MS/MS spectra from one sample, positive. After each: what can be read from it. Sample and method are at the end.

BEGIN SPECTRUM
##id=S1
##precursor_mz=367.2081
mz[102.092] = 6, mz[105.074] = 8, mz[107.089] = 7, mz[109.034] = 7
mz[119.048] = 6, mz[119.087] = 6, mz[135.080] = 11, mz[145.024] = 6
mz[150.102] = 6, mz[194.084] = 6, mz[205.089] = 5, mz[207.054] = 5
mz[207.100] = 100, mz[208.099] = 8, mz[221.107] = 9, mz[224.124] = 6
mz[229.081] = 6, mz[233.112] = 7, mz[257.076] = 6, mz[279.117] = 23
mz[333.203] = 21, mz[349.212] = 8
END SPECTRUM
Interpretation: Tentative composition C18H32NaO6+. This scan alone may not settle the call. RT 5.3 min.
Peak assignments: 207.100 C10H16NaO3+ (loss of C8H16O3)

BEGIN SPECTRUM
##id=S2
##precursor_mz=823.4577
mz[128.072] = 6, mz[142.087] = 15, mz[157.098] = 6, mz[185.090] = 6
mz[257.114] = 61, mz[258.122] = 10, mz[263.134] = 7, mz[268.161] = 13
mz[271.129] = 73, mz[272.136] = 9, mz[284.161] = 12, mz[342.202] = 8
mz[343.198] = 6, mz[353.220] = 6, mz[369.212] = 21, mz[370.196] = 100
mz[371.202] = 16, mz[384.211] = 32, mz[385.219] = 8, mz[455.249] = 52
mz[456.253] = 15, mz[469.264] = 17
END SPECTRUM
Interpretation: By mass alone: 142.087 C7H12NO2+, 128.072 C6H10NO2+. Formula: undetermined. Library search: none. RT 5.7 min.

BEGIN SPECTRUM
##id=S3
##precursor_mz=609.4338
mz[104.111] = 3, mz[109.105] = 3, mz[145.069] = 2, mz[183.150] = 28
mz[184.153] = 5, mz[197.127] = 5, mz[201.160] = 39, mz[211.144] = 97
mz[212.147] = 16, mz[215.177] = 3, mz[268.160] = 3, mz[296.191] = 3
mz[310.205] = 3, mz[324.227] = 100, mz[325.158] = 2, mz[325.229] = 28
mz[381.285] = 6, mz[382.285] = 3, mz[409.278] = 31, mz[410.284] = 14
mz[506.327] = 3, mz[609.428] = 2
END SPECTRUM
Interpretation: C31H57N6O6+; most likely C31H56N6O6 as [M+H]+. No structure assigned. RT 5.6 min.
Candidates for C31H56N6O6 [M+H]+, with the chance of each: CCC(C)C(NC(=O)C1CCCN1)C(=O)NC(CC(C)C)C(=O)NC(C)(C)C(=O)N1CCCC1C(=O)NC(CO)C(C)C: 12%; something else: 88%
Peak assignments: 609.428 precursor; 409.278 C16H37N6O6+; 211.144 C11H19N2O2+; 201.160 C10H21N2O2+; 183.150 C10H19N2O+

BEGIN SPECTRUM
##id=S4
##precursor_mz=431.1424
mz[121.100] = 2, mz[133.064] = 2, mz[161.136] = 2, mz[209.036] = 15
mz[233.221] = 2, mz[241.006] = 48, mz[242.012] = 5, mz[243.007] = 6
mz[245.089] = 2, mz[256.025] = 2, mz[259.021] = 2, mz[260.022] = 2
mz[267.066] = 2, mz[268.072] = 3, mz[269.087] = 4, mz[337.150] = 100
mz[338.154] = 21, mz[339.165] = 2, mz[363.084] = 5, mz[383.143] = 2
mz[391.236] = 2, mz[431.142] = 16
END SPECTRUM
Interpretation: Tentative composition C20H28N2NaO3S2+. RT 5.7 min.

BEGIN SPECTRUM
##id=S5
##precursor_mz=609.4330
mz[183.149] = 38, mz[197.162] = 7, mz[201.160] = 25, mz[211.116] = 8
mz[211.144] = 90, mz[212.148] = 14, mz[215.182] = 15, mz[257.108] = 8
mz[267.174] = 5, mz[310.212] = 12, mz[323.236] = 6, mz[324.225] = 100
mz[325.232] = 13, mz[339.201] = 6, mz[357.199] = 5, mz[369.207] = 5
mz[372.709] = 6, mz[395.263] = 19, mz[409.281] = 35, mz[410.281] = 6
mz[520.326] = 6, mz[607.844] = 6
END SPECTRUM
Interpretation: C31H57N6O6+; most likely C31H56N6O6 as [M+H]+. No structure assigned. RT 5.7 min.
Candidates for C31H56N6O6 [M+H]+, with the chance of each: CCC(C)C(NC(=O)C1CCCN1)C(=O)NC(CC(C)C)C(=O)NC(C)(C)C(=O)N1CCCC1C(=O)NC(CO)C(C)C: 12%; something else: 88%
Peak assignments: 409.281 C21H37N4O4+; 395.263 C15H35N6O6+; 339.201 C11H27N6O6+; 324.225 C12H30N5O5+; 310.212 C16H28N3O3+; 257.108 C18H13N2+; 211.144 C11H19N2O2+; 201.160 C10H21N2O2+; 183.149 C10H19N2O+

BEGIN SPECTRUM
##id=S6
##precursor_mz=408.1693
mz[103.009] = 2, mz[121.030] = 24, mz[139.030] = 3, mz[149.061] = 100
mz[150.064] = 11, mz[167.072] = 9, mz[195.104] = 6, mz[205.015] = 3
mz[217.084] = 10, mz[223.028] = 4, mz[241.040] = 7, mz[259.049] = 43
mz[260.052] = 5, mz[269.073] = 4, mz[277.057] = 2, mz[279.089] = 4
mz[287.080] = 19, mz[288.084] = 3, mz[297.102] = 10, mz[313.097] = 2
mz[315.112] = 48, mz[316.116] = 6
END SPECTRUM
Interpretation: Formula: undetermined. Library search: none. RT 5.4 min.

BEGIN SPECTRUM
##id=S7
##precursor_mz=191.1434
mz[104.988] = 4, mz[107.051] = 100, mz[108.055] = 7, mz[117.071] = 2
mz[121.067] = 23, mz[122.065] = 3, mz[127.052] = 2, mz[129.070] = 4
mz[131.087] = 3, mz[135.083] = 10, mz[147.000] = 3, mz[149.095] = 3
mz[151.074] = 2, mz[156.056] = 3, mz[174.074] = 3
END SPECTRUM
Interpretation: Tentative composition C13H19O+. This spectrum alone may not be enough to confirm it. Some main peaks are unassigned, so the spectrum may be mixed. RT 5.3 min.

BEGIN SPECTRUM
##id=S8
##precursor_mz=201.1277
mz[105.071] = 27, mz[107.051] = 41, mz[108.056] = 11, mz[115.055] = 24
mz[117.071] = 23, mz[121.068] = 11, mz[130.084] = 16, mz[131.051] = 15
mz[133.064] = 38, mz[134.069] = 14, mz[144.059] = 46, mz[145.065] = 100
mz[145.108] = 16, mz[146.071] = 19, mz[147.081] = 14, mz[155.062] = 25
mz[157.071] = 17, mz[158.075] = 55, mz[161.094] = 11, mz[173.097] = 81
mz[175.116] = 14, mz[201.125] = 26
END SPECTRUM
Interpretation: Tentative composition C14H17O+. This spectrum alone may not be enough to confirm it. Some main peaks are unassigned, so the spectrum may be mixed. RT 5.3 min.

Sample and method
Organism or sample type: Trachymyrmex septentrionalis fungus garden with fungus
MS platform: maXis
Sample: strain: JKS1884; extract: dichloromethane-methanol 2:1; material: fungus garden; method: C18 reverse phase, ESI positive, maXis Q-TOF
Title: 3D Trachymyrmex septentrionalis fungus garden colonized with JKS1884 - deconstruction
